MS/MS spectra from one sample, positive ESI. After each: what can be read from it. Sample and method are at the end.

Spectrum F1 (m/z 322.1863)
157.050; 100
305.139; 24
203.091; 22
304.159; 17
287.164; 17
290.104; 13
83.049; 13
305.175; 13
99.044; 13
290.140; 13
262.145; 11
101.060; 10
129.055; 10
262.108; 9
Likely formula C14H24O7 ([M+NH4]+, ion C14H28NO7+). A better scan would help confirm this. tR 405 s.
Annotated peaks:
- 83.049 C5H7O+
- 99.044 C5H7O2+
- 101.060 C5H9O2+
- 129.055 C6H9O3+
- 157.050 C7H9O4+
- 203.091 C9H15O5+

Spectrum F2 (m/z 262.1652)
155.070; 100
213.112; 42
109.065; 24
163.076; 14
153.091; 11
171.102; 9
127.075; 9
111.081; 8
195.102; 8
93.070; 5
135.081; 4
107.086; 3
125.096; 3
Likely formula C12H20O5 ([M+NH4]+, ion C12H24NO5+). Much of the strong signal is not assigned to this ion. tR 387 s.

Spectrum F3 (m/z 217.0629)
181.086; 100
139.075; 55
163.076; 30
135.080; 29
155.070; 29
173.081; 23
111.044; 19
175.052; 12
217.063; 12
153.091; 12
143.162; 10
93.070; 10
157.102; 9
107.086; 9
Best ion formula, uncertain: C10H14ClO3+. tR 405 s.
Structure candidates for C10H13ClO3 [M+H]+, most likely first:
- 0.12 5-(chloromethyl)-1,2,3-trimethoxybenzene, COc1cc(CCl)cc(OC)c1OC
- 0.05 CC1OC(=O)C=CCC=CC(Cl)C1O (in silico)
- 0.83 none of these
Annotated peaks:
- 93.070 C7H9+
- 107.086 C8H11+
- 111.044 C6H7O2+
- 135.080 C9H11O+ loss of CH3ClO2
- 139.075 C8H11O2+ loss of C2H3ClO
- 153.091 C9H13O2+ loss of CHClO
- 155.070 C8H11O3+ loss of C2H3Cl
- 163.076 C10H11O2+ loss of H3ClO
- 175.052 C8H12ClO2+ loss of C2H2O
- 181.086 C10H13O3+ loss of HCl
- 217.063 precursor

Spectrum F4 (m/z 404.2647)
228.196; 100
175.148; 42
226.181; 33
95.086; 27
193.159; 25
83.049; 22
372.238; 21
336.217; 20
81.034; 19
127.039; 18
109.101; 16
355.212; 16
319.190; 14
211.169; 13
Likely formula C20H37NO7 ([M+H]+, ion C20H38NO7+). tR 399 s.
Annotated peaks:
- 81.034 C5H5O+
- 83.049 C5H7O+
- 95.086 C7H11+
- 109.101 C8H13+
- 127.039 C6H7O3+
- 175.148 C13H19+
- 193.159 C13H21O+
- 211.169 C13H23O2+
- 226.181 C13H24NO2+
- 228.196 C13H26NO2+
- 336.217 C19H30NO4+ loss of CH8O3
- 355.212 C19H31O6+ loss of CH7NO
- 372.238 C19H34NO6+ loss of CH4O

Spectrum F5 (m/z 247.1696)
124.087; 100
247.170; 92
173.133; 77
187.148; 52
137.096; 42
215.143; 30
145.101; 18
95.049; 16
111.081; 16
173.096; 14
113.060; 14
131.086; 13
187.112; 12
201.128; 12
Composition C16H23O2+; not identified further. tR 409 s.
Annotated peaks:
- 95.049 C6H7O+
- 111.081 C7H11O+
- 113.060 C6H9O2+
- 131.086 C10H11+
- 137.096 C9H13O+
- 145.101 C11H13+
- 173.096 C12H13O+ loss of C4H10O
- 173.133 C13H17+ loss of C3H6O2
- 187.112 C13H15O+ loss of C3H8O
- 187.148 C14H19+ loss of C2H4O2
- 201.128 C14H17O+ loss of C2H6O
- 215.143 C15H19O+ loss of CH4O
- 247.170 precursor

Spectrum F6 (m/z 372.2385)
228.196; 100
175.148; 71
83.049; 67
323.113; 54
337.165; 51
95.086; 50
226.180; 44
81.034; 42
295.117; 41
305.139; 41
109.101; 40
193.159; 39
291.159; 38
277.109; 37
Best ion formula, uncertain: C19H34NO6+. The call may need more than this one scan. tR 407 s.
Annotated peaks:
- 81.034 C5H5O+
- 83.049 C5H7O+
- 95.086 C7H11+
- 109.101 C8H13+
- 175.148 C13H19+
- 193.159 C13H21O+
- 226.180 C13H24NO2+
- 228.196 C13H26NO2+
- 291.159 C17H23O4+ loss of C2H11NO2

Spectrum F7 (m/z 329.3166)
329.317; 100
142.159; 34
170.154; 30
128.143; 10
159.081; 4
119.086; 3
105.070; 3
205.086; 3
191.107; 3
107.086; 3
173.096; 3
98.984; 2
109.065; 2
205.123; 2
Likely formula C19H40N2O2 ([M+H]+, ion C19H41N2O2+). A better scan would help confirm this. tR 403 s.
Annotated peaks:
- 105.070 C8H9+
- 107.086 C8H11+
- 109.065 C7H9O+
- 119.086 C9H11+
- 128.143 C8H18N+
- 142.159 C9H20N+
- 170.154 C10H20NO+
- 329.317 precursor

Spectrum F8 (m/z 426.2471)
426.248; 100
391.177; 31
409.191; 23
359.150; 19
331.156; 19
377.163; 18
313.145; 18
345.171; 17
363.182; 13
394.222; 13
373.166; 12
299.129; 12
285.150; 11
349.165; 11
Composition C20H37NNaO7+; not identified further. Another ion of the same compound would help confirm this. Much of the strong signal is not assigned to this ion. tR 407 s.

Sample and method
Source given for the study: Ocean Environmental Samples
MS platform: Q Exactive
Sample metadata: method: Q Exactive
Title: 220420 EcoHABMBARI0421 EnvMetabOrbi
